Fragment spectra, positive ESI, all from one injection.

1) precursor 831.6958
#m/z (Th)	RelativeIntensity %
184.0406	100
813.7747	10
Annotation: Probably SM 42:1;O3, C47H95N2O7P, as [M+H]+. A better scan would help confirm this. RT 22.5 min.

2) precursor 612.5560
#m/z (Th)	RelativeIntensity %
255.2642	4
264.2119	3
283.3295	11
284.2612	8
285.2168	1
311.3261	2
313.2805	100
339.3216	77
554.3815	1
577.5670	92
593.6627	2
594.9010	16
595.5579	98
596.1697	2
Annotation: The ion is C37H74NO5+. A better scan would help confirm this. RT 23.3 min.

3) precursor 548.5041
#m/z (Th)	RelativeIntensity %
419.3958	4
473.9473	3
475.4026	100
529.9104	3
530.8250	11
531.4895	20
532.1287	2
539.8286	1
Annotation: The ion is C35H66NO3+. A better scan would help confirm this. RT 23.4 min.

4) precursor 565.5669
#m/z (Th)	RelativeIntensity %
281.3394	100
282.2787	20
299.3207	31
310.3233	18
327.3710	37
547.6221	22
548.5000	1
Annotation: The ion is C36H73N2O2+. A better scan would help confirm this. Much of the strong signal is not assigned to this ion. RT 22.8 min.

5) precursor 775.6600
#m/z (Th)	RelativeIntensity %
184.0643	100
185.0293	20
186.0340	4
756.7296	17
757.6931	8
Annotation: Tentatively the lipid PE-Cer 42:1;O2 (C44H89N2O6P, [M+H]+). The selected precursor is its M+2 isotope peak. RT 22.7 min.

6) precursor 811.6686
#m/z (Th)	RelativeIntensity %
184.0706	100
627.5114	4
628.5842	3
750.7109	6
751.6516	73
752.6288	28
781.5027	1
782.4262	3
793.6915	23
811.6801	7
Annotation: Ion formula probably C47H92N2O6P+. RT 22.5 min.

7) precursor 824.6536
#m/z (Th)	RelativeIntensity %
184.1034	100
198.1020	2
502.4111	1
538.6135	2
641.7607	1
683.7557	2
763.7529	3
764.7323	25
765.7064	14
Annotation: Ion formula probably C48H91NO7P+. A better scan would help confirm this. Much of the strong signal is not assigned to this ion. RT 22.9 min.

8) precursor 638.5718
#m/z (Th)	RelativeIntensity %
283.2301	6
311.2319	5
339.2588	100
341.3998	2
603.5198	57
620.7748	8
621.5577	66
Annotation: The ion is C39H76NO5+. A better scan would help confirm this. RT 23.4 min.

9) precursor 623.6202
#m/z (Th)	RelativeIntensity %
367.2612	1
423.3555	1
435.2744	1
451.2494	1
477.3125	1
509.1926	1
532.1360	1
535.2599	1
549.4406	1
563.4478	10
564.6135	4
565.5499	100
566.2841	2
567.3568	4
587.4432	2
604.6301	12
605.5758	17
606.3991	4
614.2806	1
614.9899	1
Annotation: Reads as inorganic or metal-containing ion. A better scan would help confirm this. RT 22.8 min.

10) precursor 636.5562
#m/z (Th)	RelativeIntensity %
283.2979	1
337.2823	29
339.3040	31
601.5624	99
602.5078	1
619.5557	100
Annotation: Reads as inorganic or metal-containing ion. RT 22.4 min.

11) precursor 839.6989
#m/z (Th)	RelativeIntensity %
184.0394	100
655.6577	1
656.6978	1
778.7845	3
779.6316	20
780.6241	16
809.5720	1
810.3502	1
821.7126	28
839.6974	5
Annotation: Probably SM 44:3;O2, C49H95N2O6P, as [M+H]+. A better scan would help confirm this. RT 23.3 min.
Peak assignments: 839.6974: precursor; 780.6241: C46H87NO6P+ (loss of C3H9N); 779.6316: C47H88O6P+ (loss of C2H8N2); 184.0394: C11H6NO2+

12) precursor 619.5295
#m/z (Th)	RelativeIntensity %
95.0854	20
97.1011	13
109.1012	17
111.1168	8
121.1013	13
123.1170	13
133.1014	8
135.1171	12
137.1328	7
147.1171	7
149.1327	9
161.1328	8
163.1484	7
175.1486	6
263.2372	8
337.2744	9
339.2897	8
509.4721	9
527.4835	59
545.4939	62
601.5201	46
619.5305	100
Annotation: C39H71O5+; most likely C39H70O5 as [M+H]+. No structure assigned. RT 22.5 min.
Peak assignments: 619.5305: precursor; 601.5201: C39H69O4+ (loss of H2O); 545.4939: C36H65O3+ (loss of C3H6O2); 527.4835: C36H63O2+ (loss of C3H8O3); 509.4721: C36H61O+; 339.2897: C21H39O3+; 337.2744: C21H37O3+; 263.2372: C18H31O+; 175.1486: C13H19+; 163.1484: C12H19+; 161.1328: C12H17+; 149.1327: C11H17+; 147.1171: C11H15+; 137.1328: C10H17+; 135.1171: C10H15+; 133.1014: C10H13+; 123.1170: C9H15+; 121.1013: C9H13+; 111.1168: C8H15+; 109.1012: C8H13+; 97.1011: C7H13+; 95.0854: C7H11+

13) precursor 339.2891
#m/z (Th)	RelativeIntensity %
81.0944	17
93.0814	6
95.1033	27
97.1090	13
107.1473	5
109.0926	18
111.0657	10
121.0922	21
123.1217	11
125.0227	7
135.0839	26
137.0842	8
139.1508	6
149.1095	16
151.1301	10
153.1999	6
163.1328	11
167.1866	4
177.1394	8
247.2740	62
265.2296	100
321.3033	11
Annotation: The ion is C21H39O3+. A better scan would help confirm this. RT 23.4 min.

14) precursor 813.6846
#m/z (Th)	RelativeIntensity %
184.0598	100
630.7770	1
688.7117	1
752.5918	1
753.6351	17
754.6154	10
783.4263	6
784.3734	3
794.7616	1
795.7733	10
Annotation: Ion formula probably C47H94N2O6P+. A better scan would help confirm this. RT 22.7 min.

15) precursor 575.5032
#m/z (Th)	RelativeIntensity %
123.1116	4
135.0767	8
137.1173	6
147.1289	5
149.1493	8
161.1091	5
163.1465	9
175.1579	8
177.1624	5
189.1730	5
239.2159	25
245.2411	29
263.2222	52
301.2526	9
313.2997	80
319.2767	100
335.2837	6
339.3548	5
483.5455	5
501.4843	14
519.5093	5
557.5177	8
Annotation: The ion is C37H67O4+. A better scan would help confirm this. RT 22.4 min.

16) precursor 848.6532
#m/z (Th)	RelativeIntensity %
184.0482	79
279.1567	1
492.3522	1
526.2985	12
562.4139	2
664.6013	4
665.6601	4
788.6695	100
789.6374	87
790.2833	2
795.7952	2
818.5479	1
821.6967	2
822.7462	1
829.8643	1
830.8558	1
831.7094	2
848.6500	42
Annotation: C50H91NO7P+; most likely C50H90NO7P as [M+H]+. No structure assigned. A better scan would help confirm this. RT 22.8 min.
Peak assignments: 848.6500: precursor; 789.6374: C48H88NO5P+•

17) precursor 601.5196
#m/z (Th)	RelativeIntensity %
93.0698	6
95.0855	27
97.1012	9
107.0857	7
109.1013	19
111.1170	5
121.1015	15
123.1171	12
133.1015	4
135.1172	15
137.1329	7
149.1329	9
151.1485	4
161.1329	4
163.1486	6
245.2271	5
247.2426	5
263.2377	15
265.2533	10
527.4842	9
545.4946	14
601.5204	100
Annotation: Ion formula probably C39H69O4+. RT 22.4 min.
Peak assignments: 601.5204: precursor; 545.4946: C36H65O3+ (loss of C3H4O); 527.4842: C36H63O2+ (loss of C3H6O2); 265.2533: C18H33O+; 263.2377: C18H31O+; 247.2426: C18H31+; 245.2271: C18H29+; 163.1486: C12H19+; 161.1329: C12H17+; 151.1485: C11H19+; 149.1329: C11H17+; 137.1329: C10H17+; 135.1172: C10H15+; 133.1015: C10H13+; 123.1171: C9H15+; 121.1015: C9H13+; 111.1170: C8H15+; 109.1013: C8H13+; 107.0857: C8H11+; 97.1012: C7H13+; 95.0855: C7H11+; 93.0698: C7H9+

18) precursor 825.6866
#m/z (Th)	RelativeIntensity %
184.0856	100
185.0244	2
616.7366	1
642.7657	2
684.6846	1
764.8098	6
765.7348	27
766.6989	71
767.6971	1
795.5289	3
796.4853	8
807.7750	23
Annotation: Ion formula probably C48H94N2O6P+. A better scan would help confirm this. RT 22.8 min.

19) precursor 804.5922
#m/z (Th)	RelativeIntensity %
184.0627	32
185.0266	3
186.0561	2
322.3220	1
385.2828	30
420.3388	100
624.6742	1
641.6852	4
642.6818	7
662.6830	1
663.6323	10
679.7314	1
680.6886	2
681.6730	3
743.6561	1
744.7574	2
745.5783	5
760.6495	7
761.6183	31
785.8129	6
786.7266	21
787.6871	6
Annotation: Ion formula probably C47H83NO7P+. A better scan would help confirm this. RT 22.9 min.

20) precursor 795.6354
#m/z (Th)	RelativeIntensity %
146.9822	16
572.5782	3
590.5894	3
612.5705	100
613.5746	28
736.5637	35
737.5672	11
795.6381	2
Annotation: C44H89N2NaO6P+; most likely C44H89N2O6P as [M+Na]+. No structure assigned. Class: Sphingolipids. RT 22.7 min.
Peak assignments: 795.6381: precursor; 736.5637: C41H80NNaO6P+ (loss of C3H9N); 146.9822: C2H5NaO4P+

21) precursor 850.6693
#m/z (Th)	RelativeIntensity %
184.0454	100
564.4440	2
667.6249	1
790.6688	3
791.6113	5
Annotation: Ion formula probably C50H93NO7P+. RT 22.9 min.

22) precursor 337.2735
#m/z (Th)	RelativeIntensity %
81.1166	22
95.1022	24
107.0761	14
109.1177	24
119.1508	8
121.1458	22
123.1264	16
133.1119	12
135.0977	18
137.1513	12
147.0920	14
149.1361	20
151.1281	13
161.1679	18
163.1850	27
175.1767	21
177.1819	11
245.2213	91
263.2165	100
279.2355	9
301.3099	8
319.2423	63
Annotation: Ion formula probably C21H37O3+. RT 22.5 min.

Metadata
Organism: Homo sapiens
Instrument: LTQ Velos ETD
Preparation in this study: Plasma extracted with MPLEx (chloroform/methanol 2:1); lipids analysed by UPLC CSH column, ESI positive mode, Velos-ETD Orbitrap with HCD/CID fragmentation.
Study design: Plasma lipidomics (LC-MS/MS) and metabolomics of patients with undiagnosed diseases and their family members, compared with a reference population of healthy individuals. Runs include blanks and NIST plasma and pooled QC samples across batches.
Method: LC-MS/MS lipidomics, positive mode
Material: blood plasma
Dataset: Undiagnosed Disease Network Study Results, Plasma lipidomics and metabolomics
